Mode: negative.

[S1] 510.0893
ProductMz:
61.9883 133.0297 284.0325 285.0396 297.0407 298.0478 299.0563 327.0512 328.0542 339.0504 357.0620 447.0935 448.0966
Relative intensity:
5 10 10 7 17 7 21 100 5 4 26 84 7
Ion formula probably C21H20NO14-. Energy setting: 27.5.
Fragment ions: 133.0297 C8H5O2-; 297.0407 C16H9O6-; 299.0563 C16H11O6-; 327.0512 C17H11O7-; 357.0620 C18H13O8-

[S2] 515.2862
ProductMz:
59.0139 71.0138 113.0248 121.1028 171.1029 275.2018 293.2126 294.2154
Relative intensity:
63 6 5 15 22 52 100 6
C26H43O10-; most likely C24H40O8 as [M+CH3COO]-. No structure assigned. Energy setting: 27.5.
Fragment ions: 59.0139 C2H3O2-; 71.0138 C3H3O2-; 113.0248 C5H5O3-; 121.1028 C9H13-; 171.1029 C9H15O3-; 275.2018 C18H27O2-; 293.2126 C18H29O3-

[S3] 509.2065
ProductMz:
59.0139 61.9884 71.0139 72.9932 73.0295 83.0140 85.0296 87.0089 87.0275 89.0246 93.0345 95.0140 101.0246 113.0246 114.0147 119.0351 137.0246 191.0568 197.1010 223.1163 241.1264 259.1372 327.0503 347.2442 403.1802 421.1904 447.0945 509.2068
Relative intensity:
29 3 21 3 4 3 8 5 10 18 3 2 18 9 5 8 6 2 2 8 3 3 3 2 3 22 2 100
Fragments with one fitting formula: 119.0351 C4H7O4-, 113.0246 C5H5O3-, 101.0246 C4H5O3-, 95.0140 C5H3O2-, 93.0345 C6H5O-, 89.0246 C3H5O3-, 87.0089 C3H3O3-, 85.0296 C4H5O2-, 83.0140 C4H3O2-, 73.0295 C3H5O2-, 72.9932 C2HO3-, 71.0139 C3H3O2-, 59.0139 C2H3O2-. Formula candidates: C22H37O11S- 0.31. Energy setting: 27.5.

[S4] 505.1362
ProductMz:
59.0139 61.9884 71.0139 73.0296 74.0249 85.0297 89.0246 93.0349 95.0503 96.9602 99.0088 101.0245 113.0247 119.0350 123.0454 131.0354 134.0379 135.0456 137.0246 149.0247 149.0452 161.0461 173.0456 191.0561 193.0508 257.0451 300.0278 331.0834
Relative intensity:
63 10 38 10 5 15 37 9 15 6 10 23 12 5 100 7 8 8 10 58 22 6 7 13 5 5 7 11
Formula candidates: C24H25O12- 0.88. If C24H25O12-: fragments: 331.0834 C17H15O7-, 257.0451 C14H9O5-, 193.0508 C10H9O4-, 191.0561 C7H11O6-, 173.0456 C7H9O5-, 161.0461 C6H9O5-, 149.0452 C5H9O5-, 149.0247 C8H5O3-, 137.0246 C7H5O3-, 135.0456 C8H7O2-, 131.0354 C5H7O4-, 123.0454 C7H7O2-, 119.0350 C4H7O4-, 113.0247 C5H5O3-, 101.0245 C4H5O3-, 99.0088 C4H3O3-, 95.0503 C6H7O-, 93.0349 C6H5O-, 89.0246 C3H5O3-, 85.0297 C4H5O2-, 73.0296 C3H5O2-, 71.0139 C3H3O2-, 59.0139 C2H3O2-. Energy setting: 27.5.

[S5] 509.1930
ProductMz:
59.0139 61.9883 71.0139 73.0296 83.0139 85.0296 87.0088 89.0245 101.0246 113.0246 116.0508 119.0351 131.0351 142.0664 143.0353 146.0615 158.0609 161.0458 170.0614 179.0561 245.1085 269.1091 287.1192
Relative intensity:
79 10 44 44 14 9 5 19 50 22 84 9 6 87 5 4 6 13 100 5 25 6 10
Formula candidates: C27H29N2O8- 0.72. If C27H29N2O8-: fragment formulas: 287.1192 C19H15N2O-, 269.1091 C19H13N2-, 245.1085 C17H13N2-, 179.0561 C6H11O6-, 170.0614 C11H8NO-, 161.0458 C6H9O5-, 158.0609 C10H8NO-, 146.0615 C9H8NO-, 143.0353 C6H7O4-, 142.0664 C10H8N-, 131.0351 C5H7O4-, 119.0351 C4H7O4-, 116.0508 C8H6N-, 113.0246 C5H5O3-, 101.0246 C4H5O3-, 89.0245 C3H5O3-, 87.0088 C3H3O3-, 85.0296 C4H5O2-, 83.0139 C4H3O2-, 73.0296 C3H5O2-, 71.0139 C3H3O2-, 59.0139 C2H3O2-. Energy setting: 27.5.

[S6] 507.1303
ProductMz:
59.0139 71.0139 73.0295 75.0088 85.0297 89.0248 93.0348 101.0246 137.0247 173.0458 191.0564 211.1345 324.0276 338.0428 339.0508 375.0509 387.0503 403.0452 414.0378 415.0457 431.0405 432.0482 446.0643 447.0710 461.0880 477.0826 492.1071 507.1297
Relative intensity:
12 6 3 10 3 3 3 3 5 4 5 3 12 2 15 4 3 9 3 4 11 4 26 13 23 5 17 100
Ion formula probably C27H23O10-. Energy setting: 27.5.
Fragment ions: 59.0139 C2H3O2-; 71.0139 C3H3O2-; 73.0295 C3H5O2-; 75.0088 C2H3O3-; 85.0297 C4H5O2-; 89.0248 C3H5O3-; 93.0348 C6H5O-; 101.0246 C4H5O3-; 137.0247 C7H5O3-; 173.0458 C7H9O5-; 191.0564 C7H11O6-; 339.0508 C18H11O7-; 375.0509 C21H11O7-; 432.0482 C23H12O9-•; 446.0643 C24H14O9-•; 461.0880 C25H17O9-; 477.0826 C25H17O10-; 492.1071 C26H20O10-•; 507.1297 C27H23O10- (precursor)

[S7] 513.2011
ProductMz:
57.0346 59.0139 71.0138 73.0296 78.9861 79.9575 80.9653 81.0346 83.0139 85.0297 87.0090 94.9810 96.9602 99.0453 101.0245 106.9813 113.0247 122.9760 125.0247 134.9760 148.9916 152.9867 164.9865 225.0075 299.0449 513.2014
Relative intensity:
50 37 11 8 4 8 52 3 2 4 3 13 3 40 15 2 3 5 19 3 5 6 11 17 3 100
Tentatively the lipid SQDG 12:0 (C21H38O12S, [M-H]-). Energy setting: 27.5.
Fragment ions: 57.0346 C3H5O-; 59.0139 C2H3O2-; 71.0138 C3H3O2-; 73.0296 C3H5O2-; 78.9861 CH3O2S-; 80.9653 HO3S-; 81.0346 C5H5O-; 83.0139 C4H3O2-; 85.0297 C4H5O2-; 87.0090 C3H3O3-; 94.9810 CH3O3S-; 96.9602 HO4S-; 99.0453 C5H7O2-; 101.0245 C4H5O3-; 106.9813 C2H3O3S-; 113.0247 C5H5O3-; 122.9760 C2H3O4S-; 125.0247 C6H5O3-; 134.9760 C3H3O4S-; 148.9916 C4H5O4S-; 152.9867 C3H5O5S-; 164.9865 C4H5O5S-; 225.0075 C6H9O7S-; 299.0449 C9H15O9S-; 513.2014 C21H37O12S- (precursor)

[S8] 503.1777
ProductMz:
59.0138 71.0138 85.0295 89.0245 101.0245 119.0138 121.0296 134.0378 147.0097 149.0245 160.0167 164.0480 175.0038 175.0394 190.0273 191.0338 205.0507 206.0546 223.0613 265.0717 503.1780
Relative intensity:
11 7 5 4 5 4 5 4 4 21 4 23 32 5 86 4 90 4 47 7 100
[M-H]- of C22H32O13; a weak lead is COc1cc(C=CC(=O)OCC2OC(OCC(O)C(C)(O)CO)C(O)C(O)C2O)cc(OC)c1O or something close to it. Energy setting: 27.5.
Fragment ions: 59.0138 C2H3O2-; 71.0138 C3H3O2-; 85.0295 C4H5O2-; 89.0245 C3H5O3-; 101.0245 C4H5O3-; 121.0296 C7H5O2-; 149.0245 C8H5O3-; 164.0480 C9H8O3-•; 175.0394 C10H7O3-; 190.0273 C10H6O4-•; 205.0507 C11H9O4-; 223.0613 C11H11O5-; 265.0717 C13H13O6-; 503.1780 C22H31O13- (precursor)
Structure candidates for C22H32O13 [M-H]-, most likely first: COc1cc(C=CC(=O)OCC2OC(OCC(O)C(C)(O)CO)C(O)C(O)C2O)cc(OC)c1O, p=0.08; COc1cc(C=CC(=O)OCC2OC(OCC(C)(O)C(O)CO)C(O)C(O)C2O)cc(OC)c1O, p=0.06; something else, p=0.86

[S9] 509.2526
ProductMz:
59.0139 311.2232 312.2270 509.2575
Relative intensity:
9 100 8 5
C24H42ClO9-; most likely C24H42O9 as [M+Cl]-. No structure assigned. Class: Fatty Acyls. Energy setting: 27.5.
Fragment ions: 59.0139 C2H3O2-; 311.2232 C18H31O4-; 509.2575 C24H42ClO9- (precursor)

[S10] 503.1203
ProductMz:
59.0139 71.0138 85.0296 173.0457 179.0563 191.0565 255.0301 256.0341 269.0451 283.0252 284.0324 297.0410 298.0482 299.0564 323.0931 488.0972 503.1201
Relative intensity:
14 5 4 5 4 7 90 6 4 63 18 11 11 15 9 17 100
[M-H]- of C24H24O12; a weak lead is Rhamnocitrin 3-(6''-acetylglucoside), COc1cc(O)c2c(=O)c(OC3OC(COC(C)=O)C(O)C(O)C3O)c(-c3ccc(O)cc3)oc2c1 or something close to it. Class: Flavonoids. Energy setting: 27.5.
Fragment ions: 59.0139 C2H3O2-; 71.0138 C3H3O2-; 85.0296 C4H5O2-; 173.0457 C7H9O5-; 179.0563 C6H11O6-; 191.0565 C7H11O6-; 269.0451 C15H9O5-; 284.0324 C15H8O6-•; 297.0410 C16H9O6-; 298.0482 C16H10O6-•; 299.0564 C16H11O6-; 323.0931 C19H15O5-; 488.0972 C23H20O12-•; 503.1201 C24H23O12- (precursor)
Structure candidates for C24H24O12 [M-H]-, most likely first: Rhamnocitrin 3-(6''-acetylglucoside), COc1cc(O)c2c(=O)c(OC3OC(COC(C)=O)C(O)C(O)C3O)c(-c3ccc(O)cc3)oc2c1, p=0.05; COc1ccc(-c2oc3cc(O)cc(O)c3c(=O)c2OC2OC(COC(C)=O)C(O)C(O)C2O)cc1 (in silico), p=0.05; COc1ccc(-c2oc3cc(OC4OC(COC(C)=O)C(O)C(O)C4O)cc(O)c3c(=O)c2O)cc1, p=0.04; something else, p=0.86

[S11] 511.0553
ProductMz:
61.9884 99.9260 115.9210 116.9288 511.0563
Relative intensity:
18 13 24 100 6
Likely inorganic or metal-containing ion. Energy setting: 27.5.

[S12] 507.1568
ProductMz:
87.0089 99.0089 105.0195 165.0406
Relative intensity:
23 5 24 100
Fragments with one fitting formula: 105.0195 C3H5O4-, 99.0089 C4H3O3-, 87.0089 C3H3O3-. Energy setting: 27.5.

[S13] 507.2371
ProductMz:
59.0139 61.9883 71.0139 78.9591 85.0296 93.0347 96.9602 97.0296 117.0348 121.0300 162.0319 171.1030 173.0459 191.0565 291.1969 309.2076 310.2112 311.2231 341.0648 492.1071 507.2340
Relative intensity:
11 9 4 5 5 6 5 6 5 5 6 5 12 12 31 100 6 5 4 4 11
C24H40ClO9-; most likely C24H40O9 as [M+Cl]-. No structure assigned. Energy setting: 27.5.
Fragment ions: 59.0139 C2H3O2-; 71.0139 C3H3O2-; 78.9591 CClO2-; 85.0296 C4H5O2-; 93.0347 C6H5O-; 97.0296 C5H5O2-; 117.0348 C8H5O-; 121.0300 C7H5O2-; 171.1030 C9H15O3-; 173.0459 C7H9O5-; 191.0565 C7H11O6-; 291.1969 C18H27O3-; 309.2076 C18H29O4-; 311.2231 C18H31O4-; 341.0648 C12H18ClO9-; 507.2340 C24H40ClO9- (precursor)

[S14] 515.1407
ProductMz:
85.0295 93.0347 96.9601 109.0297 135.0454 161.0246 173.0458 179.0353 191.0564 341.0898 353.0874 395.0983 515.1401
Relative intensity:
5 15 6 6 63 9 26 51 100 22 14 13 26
Composition C22H27O14-; not identified further. Energy setting: 27.5.
Fragment ions: 85.0295 C4H5O2-; 93.0347 C6H5O-; 109.0297 C6H5O2-; 135.0454 C8H7O2-; 161.0246 C9H5O3-; 173.0458 C7H9O5-; 179.0353 C9H7O4-; 191.0564 C7H11O6-; 353.0874 C16H17O9-; 395.0983 C18H19O10-; 515.1401 C22H27O14- (precursor)

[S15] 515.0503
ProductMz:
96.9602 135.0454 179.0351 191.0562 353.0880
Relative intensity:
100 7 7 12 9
Likely copper adduct ion: CuC17H25N2O10Cl-. Energy setting: 27.5.

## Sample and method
Study organism: Phyllostachys edulis
Acquired on: Q Exactive
Data set: Reference metabolome of Phyllostachys edulis, several tissues, redundant spectra removed
